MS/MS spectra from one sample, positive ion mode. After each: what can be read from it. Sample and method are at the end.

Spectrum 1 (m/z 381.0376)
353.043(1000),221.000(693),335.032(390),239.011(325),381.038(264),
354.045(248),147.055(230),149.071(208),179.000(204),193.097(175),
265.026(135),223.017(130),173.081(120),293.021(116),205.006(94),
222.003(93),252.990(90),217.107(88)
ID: Reads as metal adduct ion. Confidence 0.66. It comes off at 2.8 min.

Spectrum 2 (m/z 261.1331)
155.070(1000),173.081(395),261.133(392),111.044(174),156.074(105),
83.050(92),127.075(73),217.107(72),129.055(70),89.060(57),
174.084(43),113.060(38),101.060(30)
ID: Reads as magnesium adduct ion (MgC12H19N3O2+). Confidence 0.65. It comes off at 2.8 min.

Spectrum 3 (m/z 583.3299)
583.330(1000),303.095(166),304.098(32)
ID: [M+Na]+ of C25H52O13; best candidate, uncertain: COCCOCCOCCOCCOCCOCCOCCOCCOCCOCCOCCOCCO. Likely class: Organooxygen compounds. Another ion of the same compound would help confirm this. Confidence 0.65. It comes off at 2.9 min.
Peak assignments: 303.095 C9H19O11+; 583.330 C25H52NaO13+ precursor

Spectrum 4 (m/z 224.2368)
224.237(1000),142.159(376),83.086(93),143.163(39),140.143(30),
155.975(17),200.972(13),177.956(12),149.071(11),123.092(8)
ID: C15H30N+; most likely C15H29N as [M+H]+. No structure assigned. Likely class: Organonitrogen compounds. Confidence 0.81. It comes off at 2.7 min.
Peak assignments: 83.086 C6H11+; 140.143 C9H18N+; 142.159 C9H20N+; 224.237 C15H30N+ precursor

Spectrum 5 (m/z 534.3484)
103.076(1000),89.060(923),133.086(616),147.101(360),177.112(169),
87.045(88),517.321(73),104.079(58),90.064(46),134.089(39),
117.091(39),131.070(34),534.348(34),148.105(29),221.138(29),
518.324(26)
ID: Likely COCCOCCOCCOCCOCCOCCOCCOCCOCCOCCOCCO (C23H48O12, [M+NH4]+). Likely class: Organooxygen compounds. Confidence 0.77. It comes off at 2.7 min.
Ranked candidates for C23H48O12 [M+NH4]+: COCCOCCOCCOCCOCCOCCOCCOCCOCCOCCOCCO 0.77; something else 0.23
Peak assignments: 87.045 C4H7O2+; 89.060 C4H9O2+; 103.076 C5H11O2+ from *CCOCCOC; 147.101 C7H15O3+ from *CCOCCOCCOC; 177.112 C8H17O4+; 517.321 C23H49O12+; 534.348 C23H52NO12+ precursor

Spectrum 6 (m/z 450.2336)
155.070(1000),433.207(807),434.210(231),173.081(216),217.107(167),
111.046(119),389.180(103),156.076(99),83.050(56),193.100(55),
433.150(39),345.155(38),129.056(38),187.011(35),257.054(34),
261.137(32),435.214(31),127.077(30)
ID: Likely 1,4,7,14,17,20-hexaoxacyclohexacosane-8,13,21,26-tetrone, O=C1CCCCC(=O)OCCOCCOC(=O)CCCCC(=O)OCCOCCO1 (C20H32O10, [M+NH4]+). Confidence 0.73. It comes off at 2.8 min.
Ranked candidates for C20H32O10 [M+NH4]+: 1,4,7,14,17,20-hexaoxacyclohexacosane-8,13,21,26-tetrone, O=C1CCCCC(=O)OCCOCCOC(=O)CCCCC(=O)OCCOCCO1 0.73; something else 0.27
Peak assignments: 83.050 C5H7O+; 111.046 C6H7O2+; 193.100 C15H13+; 217.107 C10H17O5+; 389.180 C18H29O9+; 433.207 C20H33O10+

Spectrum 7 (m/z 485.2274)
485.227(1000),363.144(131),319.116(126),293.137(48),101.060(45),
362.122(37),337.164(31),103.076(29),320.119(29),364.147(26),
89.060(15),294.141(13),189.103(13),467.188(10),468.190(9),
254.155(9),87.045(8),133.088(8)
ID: C25H30N6NaO3+; most likely C25H30N6O3 as [M+Na]+. No structure assigned. A better scan would help confirm this. Confidence 0.73. It comes off at 2.8 min.
Peak assignments: 87.045 C4H7O2+; 101.060 C5H9O2+; 103.076 C5H11O2+; 189.103 C11H13N2O+; 319.116 C16H16N4NaO2+; 485.227 C25H30N6NaO3+ precursor

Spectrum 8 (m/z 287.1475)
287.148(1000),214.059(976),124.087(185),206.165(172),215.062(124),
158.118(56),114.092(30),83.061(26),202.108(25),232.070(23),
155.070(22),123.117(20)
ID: Best ion formula, uncertain: C13H20N4NaO2+. Another ion of the same compound would help confirm this. Confidence 0.70. It comes off at 2.8 min.
Peak assignments: 124.087 C6H10N3+; 158.118 C8H16NO2+; 206.165 C12H20N3+; 214.059 C9H9N3NaO2+; 287.148 C13H20N4NaO2+ precursor

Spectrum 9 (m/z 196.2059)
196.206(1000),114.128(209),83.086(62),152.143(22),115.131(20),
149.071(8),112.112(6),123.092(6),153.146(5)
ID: Likely N,N-Dicyclohexylmethylamine, CN(C1CCCCC1)C1CCCCC1 (C13H25N, [M+H]+). Confidence 0.88. It comes off at 2.7 min.
Ranked candidates for C13H25N [M+H]+: N,N-Dicyclohexylmethylamine, CN(C1CCCCC1)C1CCCCC1 0.88; N-hept-6-enylcyclohexanamine, C=CCCCCCNC1CCCCC1 0.05; something else 0.07
Peak assignments: 83.086 C6H11+ from *C1CCCCC1; 114.128 C7H16N+ from *N(C)C1CCCCC1; 152.143 C10H18N+; 196.206 C13H26N+ precursor

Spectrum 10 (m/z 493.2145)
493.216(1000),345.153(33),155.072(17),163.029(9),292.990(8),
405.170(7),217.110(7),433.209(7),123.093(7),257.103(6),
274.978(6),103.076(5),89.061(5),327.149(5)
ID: C22H34N2NaO9+; most likely C22H34N2O9 as [M+Na]+. No structure assigned. Another ion of the same compound would help confirm this. Confidence 0.90. It comes off at 2.8 min.
Peak assignments: 89.061 C4H9O2+; 103.076 C5H11O2+; 123.093 C7H11N2+; 292.990 C10H6NaO9+; 405.170 C20H25N2O7+; 493.216 C22H34N2NaO9+ precursor

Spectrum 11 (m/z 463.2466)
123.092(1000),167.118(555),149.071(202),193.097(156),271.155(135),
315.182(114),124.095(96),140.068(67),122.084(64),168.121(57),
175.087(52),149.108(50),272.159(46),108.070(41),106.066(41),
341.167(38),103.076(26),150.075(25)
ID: C25H31N6O3+; most likely C25H30N6O3 as [M+H]+. No structure assigned. Confidence 0.87. It comes off at 2.8 min.
Peak assignments: 106.066 C7H8N+; 123.092 C7H11N2+; 149.071 C8H9N2O+; 149.108 C9H13N2+; 167.118 C9H15N2O+; 175.087 C10H11N2O+; 193.097 C10H13N2O2+; 271.155 C15H19N4O+; 315.182 C17H23N4O2+

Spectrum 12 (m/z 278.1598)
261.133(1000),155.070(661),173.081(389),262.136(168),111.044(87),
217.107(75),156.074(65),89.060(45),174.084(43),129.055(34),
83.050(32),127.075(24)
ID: [M+NH4]+ of C12H20O6; best candidate, uncertain: 1,4,7,10-tetraoxacyclohexadecane-11,16-dione, O=C1CCCCC(=O)OCCOCCOCCO1. Confidence 0.61. It comes off at 2.7 min.
Ranked candidates for C12H20O6 [M+NH4]+: 1,4,7,10-tetraoxacyclohexadecane-11,16-dione, O=C1CCCCC(=O)OCCOCCOCCO1 0.61; something else 0.39
Peak assignments: 89.060 C4H9O2+; 111.044 C6H7O2+; 217.107 C10H17O5+; 261.133 C12H21O6+

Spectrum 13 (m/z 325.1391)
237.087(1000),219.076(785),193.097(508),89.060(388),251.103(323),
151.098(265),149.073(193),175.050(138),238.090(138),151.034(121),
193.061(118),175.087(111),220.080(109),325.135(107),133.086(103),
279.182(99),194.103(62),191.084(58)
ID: Neutral losses: C5H8O4 to 193.097. Small ions: 89.060 C4H9O2+. Ranked ion formulas (unconfirmed): C15H21N2O6+ (score 0.32, explains 85%). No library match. It comes off at 2.9 min.

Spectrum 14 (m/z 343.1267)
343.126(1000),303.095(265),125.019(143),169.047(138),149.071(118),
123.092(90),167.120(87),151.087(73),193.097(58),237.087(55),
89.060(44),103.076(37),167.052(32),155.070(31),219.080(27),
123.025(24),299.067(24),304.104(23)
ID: Small ions: 89.060 C4H9O2+. Formula: undetermined. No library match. It comes off at 2.8 min.

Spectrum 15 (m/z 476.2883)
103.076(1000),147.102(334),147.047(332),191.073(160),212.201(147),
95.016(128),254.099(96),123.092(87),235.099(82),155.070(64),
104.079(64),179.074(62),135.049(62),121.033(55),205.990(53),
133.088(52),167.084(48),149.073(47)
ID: Best ion formula, uncertain: C20H46NO9S+. Confidence 0.69. It comes off at 2.9 min.
Peak assignments: 95.016 C2H7O2S+; 103.076 C5H11O2+; 121.033 C4H9O2S+; 135.049 C5H11O2S+; 147.047 C6H11O2S+; 147.102 C7H15O3+; 179.074 C7H15O3S+; 191.073 C8H15O3S+; 212.201 C13H26NO+

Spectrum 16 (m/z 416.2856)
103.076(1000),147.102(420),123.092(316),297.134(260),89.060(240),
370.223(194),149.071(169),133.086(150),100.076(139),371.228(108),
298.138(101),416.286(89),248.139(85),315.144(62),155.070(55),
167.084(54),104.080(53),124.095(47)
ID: Tentatively COCCOCCOCCOCCOCCOCCOCCOCCOC or a related isomer (C18H38O9, [M+NH4]+). Confidence 0.51. It comes off at 2.9 min.
Ranked candidates for C18H38O9 [M+NH4]+: COCCOCCOCCOCCOCCOCCOCCOCCOC 0.36; something else 0.64
Peak assignments: 89.060 C4H9O2+; 103.076 C5H11O2+; 147.102 C7H15O3+; 371.228 C16H35O9+; 416.286 C18H42NO9+ precursor

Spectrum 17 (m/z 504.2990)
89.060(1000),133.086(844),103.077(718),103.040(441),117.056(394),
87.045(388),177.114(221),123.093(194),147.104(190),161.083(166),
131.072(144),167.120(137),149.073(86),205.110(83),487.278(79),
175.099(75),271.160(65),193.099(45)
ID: C21H46NO12+; most likely C21H42O12 as [M+NH4]+. No structure assigned. Confidence 0.72. It comes off at 2.7 min.
Ranked candidates for C21H42O12 [M+NH4]+: COC(=O)COCCOCCOCCOCCOCCOCCOCCOCCOCCO 0.21; something else 0.79
Peak assignments: 87.045 C4H7O2+; 89.060 C4H9O2+; 103.040 C4H7O3+; 103.077 C5H11O2+; 117.056 C5H9O3+; 131.072 C6H11O3+; 147.104 C7H15O3+; 161.083 C7H13O4+; 175.099 C8H15O4+; 177.114 C8H17O4+; 487.278 C21H43O12+

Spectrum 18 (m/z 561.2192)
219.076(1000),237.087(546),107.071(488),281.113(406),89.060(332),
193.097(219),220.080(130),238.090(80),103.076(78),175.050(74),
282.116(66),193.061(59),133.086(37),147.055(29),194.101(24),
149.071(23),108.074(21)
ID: Small ions: 107.071 C4H11O3+, 89.060 C4H9O2+. Formula: undetermined. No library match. It comes off at 2.8 min.

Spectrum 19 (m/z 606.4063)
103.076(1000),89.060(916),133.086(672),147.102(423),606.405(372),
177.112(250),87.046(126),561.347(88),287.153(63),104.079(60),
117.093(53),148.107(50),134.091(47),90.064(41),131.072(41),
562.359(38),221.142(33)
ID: C27H60NO13+; most likely C27H56O13 as [M+NH4]+. No structure assigned. Confidence 0.73. It comes off at 2.9 min.
Ranked candidates for C27H56O13 [M+NH4]+: CCOCCOCCOCCOCCOCCOCCOCCOCCOCCOCCOCCOCCOC 0.40; CCCOCCOCCOCCOCCOCCOCCOCCOCCOCCOCCOCCOCCO 0.06; something else 0.54
Peak assignments: 87.046 C4H7O2+; 89.060 C4H9O2+; 103.076 C5H11O2+; 117.093 C6H13O2+; 131.072 C6H11O3+; 147.102 C7H15O3+; 177.112 C8H17O4+; 561.347 C25H53O13+; 606.405 C27H60NO13+ precursor

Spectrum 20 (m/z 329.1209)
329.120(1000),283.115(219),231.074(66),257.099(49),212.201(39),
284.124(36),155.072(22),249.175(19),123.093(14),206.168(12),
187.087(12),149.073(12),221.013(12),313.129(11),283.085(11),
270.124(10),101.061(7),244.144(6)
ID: Neutral losses: CH2O2 to 283.115. Small ions: 123.093 C7H11N2+. Formula: undetermined. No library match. It comes off at 2.8 min.

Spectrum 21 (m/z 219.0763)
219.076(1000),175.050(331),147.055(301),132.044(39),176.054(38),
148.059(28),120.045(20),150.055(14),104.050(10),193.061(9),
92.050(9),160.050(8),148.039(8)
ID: C11H11N2O3+; most likely C11H10N2O3 as [M+H]+. No structure assigned. Confidence 0.73. It comes off at 2.8 min.
Peak assignments: 120.045 C7H6NO+; 132.044 C8H6NO+; 147.055 C8H7N2O+; 150.055 C8H8NO2+; 175.050 C9H7N2O2+; 219.076 C11H11N2O3+ precursor

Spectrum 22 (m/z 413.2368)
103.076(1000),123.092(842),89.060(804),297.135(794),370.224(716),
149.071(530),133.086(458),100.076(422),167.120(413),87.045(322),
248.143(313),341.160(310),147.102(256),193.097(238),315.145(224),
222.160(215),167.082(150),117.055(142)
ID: Best ion formula, uncertain: C18H37O10+. Another ion of the same compound would help confirm this. Confidence 0.88. It comes off at 2.9 min.
Peak assignments: 87.045 C4H7O2+; 89.060 C4H9O2+; 103.076 C5H11O2+; 117.055 C5H9O3+; 147.102 C7H15O3+; 297.135 C15H21O6+; 315.145 C15H23O7+

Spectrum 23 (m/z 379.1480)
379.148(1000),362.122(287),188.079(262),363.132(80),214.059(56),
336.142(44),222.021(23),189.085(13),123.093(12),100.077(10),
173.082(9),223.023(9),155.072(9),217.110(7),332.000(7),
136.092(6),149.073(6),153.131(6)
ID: Best ion formula, uncertain: C17H20N6NaO3+. Confidence 0.61. It comes off at 2.7 min.
Peak assignments: 123.093 C7H11N2+; 214.059 C9H9N3NaO2+; 336.142 C16H19N5NaO2+; 362.122 C17H17N5NaO3+; 379.148 C17H20N6NaO3+ precursor

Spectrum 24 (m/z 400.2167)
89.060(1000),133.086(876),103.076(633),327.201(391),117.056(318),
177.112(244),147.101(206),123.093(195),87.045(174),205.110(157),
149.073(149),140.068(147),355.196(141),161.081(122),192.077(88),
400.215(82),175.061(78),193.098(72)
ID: Neutral losses: CH3NO to 355.196. Small ions: 123.093 C7H11N2+, 89.060 C4H9O2+, 87.045 C4H7O2+. Formula: undetermined. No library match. It comes off at 2.7 min.

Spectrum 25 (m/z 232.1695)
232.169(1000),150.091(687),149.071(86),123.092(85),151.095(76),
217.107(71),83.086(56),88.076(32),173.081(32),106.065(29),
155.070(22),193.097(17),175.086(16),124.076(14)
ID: C15H22NO+; most likely C15H21NO as [M+H]+. No structure assigned. Confidence 0.81. It comes off at 2.9 min.
Peak assignments: 83.086 C6H11+; 88.076 C4H10NO+; 106.065 C7H8N+; 150.091 C9H12NO+; 232.169 C15H22NO+ precursor

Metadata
Source: Homo sapiens
Instrument: Q Exactive
Preparation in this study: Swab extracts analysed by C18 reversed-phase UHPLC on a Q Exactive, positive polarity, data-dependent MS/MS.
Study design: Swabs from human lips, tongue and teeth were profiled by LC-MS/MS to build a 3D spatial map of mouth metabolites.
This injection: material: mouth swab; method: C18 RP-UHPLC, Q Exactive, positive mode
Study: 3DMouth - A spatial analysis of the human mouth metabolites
Keywords: Human, Swab, Mouth, Teeth
